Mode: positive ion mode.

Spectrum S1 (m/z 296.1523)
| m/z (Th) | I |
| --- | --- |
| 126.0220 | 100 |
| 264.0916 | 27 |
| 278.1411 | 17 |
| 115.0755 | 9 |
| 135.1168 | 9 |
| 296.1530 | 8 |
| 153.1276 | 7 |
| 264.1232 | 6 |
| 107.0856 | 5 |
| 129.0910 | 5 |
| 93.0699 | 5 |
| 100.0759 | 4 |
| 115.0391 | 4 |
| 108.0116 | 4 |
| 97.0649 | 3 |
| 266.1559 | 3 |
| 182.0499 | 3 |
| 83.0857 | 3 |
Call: C12H26NO5S+; most likely C12H25NO5S as [M+H]+. No structure assigned. This scan alone may not settle the call. Confidence 0.81. tR 6.0 min.
Peak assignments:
  93.0699 C7H9+
  100.0759 C5H10NO+
  107.0856 C8H11+
  115.0755 C6H11O2+
  126.0220 C2H8NO3S+
  129.0910 C7H13O2+
  135.1168 C10H15+
  153.1276 C10H17O+
  296.1530 precursor

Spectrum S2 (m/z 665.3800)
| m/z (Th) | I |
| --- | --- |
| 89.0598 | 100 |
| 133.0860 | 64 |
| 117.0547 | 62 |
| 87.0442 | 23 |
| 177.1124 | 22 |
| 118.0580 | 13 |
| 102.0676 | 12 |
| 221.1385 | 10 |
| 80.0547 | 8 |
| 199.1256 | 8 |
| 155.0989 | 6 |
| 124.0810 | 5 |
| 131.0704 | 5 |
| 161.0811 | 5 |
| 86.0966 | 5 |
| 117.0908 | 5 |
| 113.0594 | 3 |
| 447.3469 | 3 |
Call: Tentative composition C28H58NO16+. The selected precursor is its M+1 isotope peak. Confidence 0.56. tR 6.0 min.

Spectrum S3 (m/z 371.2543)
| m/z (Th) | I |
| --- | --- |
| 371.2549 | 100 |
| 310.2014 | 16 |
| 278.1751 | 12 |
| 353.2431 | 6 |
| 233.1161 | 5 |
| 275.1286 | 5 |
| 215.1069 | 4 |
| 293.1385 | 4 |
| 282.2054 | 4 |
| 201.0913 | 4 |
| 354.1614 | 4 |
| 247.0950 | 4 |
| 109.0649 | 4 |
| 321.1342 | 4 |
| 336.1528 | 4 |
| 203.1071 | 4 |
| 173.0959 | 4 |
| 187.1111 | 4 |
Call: Losses from the precursor: H2O to 353.2431. Candidate ion formulas, none certain: C19H35N2O5+ (score 0.81, explains 45%). If right, neutral C19H34N2O5, [M+H]+. Assuming C19H35N2O5+: main product ions: 353.2431 C19H33N2O4+, 310.2014 C17H28NO4+, 278.1751 C16H24NO3+, 203.1071 C13H15O2+, 201.0913 C13H13O2+, 187.1111 C13H15O+, 173.0959 C12H13O+, 109.0649 C7H9O+. tR 6.0 min.

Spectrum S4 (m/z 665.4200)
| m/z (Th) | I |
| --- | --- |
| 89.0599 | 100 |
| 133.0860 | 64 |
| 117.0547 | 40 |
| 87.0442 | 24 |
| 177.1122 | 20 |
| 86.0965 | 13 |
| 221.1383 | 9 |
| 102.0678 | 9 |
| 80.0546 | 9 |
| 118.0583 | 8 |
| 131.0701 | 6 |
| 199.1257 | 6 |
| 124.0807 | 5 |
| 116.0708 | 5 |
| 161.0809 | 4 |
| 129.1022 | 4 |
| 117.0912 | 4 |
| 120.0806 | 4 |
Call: Fragments with one fitting formula: 133.0860 C6H13O3+, 131.0701 C6H11O3+, 117.0547 C5H9O3+, 89.0599 C4H9O2+, 87.0442 C4H7O2+, 86.0965 C5H12N+. Possible markers: 133.0860 (polyethylene glycol unit), 89.0599 (polyethylene glycol unit). tR 6.0 min.

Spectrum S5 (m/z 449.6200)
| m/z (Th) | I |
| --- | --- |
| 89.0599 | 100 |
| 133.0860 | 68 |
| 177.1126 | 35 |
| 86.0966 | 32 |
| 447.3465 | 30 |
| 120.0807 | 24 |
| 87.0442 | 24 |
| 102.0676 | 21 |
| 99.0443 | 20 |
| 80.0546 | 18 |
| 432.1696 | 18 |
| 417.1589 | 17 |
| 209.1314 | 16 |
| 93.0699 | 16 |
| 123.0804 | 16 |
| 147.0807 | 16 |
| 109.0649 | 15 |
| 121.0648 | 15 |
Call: Fragments with one fitting formula: 133.0860 C6H13O3+, 123.0804 C8H11O+, 121.0648 C8H9O+, 120.0807 C8H10N+, 109.0649 C7H9O+, 99.0443 C5H7O2+, 93.0699 C7H9+, 89.0599 C4H9O2+, 87.0442 C4H7O2+, 86.0966 C5H12N+. Possible markers: 133.0860 (polyethylene glycol unit), 120.0807 (phenylalanine immonium), 89.0599 (polyethylene glycol unit). tR 6.0 min.

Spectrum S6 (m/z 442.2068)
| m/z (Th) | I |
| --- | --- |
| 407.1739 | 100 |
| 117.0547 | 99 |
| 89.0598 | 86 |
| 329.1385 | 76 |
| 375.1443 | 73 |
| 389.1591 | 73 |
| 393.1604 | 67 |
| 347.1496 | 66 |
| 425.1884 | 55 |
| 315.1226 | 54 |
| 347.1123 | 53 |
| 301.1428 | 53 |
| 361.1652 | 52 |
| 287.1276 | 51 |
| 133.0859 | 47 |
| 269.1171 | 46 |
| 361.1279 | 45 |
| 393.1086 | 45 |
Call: C21H32NO9+; most likely C21H28O9 as [M+NH4]+. No structure assigned. Confidence 0.96. tR 6.0 min.
Peak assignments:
  89.0598 C4H9O2+
  117.0547 C5H9O3+
  133.0859 C6H13O3+
  301.1428 C18H21O4+
  315.1226 C18H19O5+
  329.1385 C19H21O5+
  347.1123 C18H19O7+ (C3H13NO2 lost)
  347.1496 C19H23O6+ (C2H9NO3 lost)
  361.1279 C19H21O7+ (C2H11NO2 lost)
  361.1652 C20H25O6+ (CH7NO3 lost)
  375.1443 C20H23O7+ (CH9NO2 lost)
  389.1591 C21H25O7+ (2 H2O + NH3 lost)

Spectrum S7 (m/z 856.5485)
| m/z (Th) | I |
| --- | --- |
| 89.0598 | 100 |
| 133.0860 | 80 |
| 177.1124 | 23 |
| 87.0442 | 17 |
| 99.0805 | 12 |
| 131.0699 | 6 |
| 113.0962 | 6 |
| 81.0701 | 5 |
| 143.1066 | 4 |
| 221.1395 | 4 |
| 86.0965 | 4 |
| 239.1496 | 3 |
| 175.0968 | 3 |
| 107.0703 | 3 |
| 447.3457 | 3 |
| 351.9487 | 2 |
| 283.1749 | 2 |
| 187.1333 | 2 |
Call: Tentative composition C38H82NO19+. Likely class: Organooxygen compounds. Confidence 0.66. tR 6.1 min.
Ranked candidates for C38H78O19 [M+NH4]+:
  CCC(CO)(COCCOCCOCCOCCOCCOCCOCCOCCO)COCCOCCOCCOCCOCCOCCOCCOCCO (in silico), p=0.08
  OCCOCCOCCOCCOCCOCCOCCOCCOCCCCOCCOCCOCCOCCOCCOCCOCCOCCOCCO, p=0.04
  something else, p=0.88
Peak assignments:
  81.0701 C6H9+
  87.0442 C4H7O2+
  89.0598 C4H9O2+
  99.0805 C6H11O+
  113.0962 C7H13O+
  131.0699 C6H11O3+
  133.0860 C6H13O3+
  143.1066 C8H15O2+
  177.1124 C8H17O4+

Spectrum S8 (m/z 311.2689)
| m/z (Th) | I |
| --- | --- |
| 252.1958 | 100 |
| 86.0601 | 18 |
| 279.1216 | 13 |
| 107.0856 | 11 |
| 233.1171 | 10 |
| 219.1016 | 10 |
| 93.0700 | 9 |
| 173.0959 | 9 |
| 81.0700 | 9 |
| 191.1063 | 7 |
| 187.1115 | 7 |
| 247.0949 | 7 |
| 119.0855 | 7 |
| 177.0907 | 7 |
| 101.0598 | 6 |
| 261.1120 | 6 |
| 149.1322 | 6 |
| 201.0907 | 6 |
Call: The ion is C18H35N2O2+. This scan alone may not settle the call. Confidence 0.97. tR 6.1 min.
Peak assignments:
  81.0700 C6H9+
  86.0601 C4H8NO+
  93.0700 C7H9+
  101.0598 C5H9O2+
  107.0856 C8H11+
  119.0855 C9H11+
  149.1322 C11H17+
  252.1958 C15H26NO2+ (C3H9N lost)

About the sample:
Source given for the study: environmental samples
Instrument: Q Exactive
Material: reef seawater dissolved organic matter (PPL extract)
Extract: solid-phase extraction (PPL)
Setting: coral reef, Moorea
Dataset: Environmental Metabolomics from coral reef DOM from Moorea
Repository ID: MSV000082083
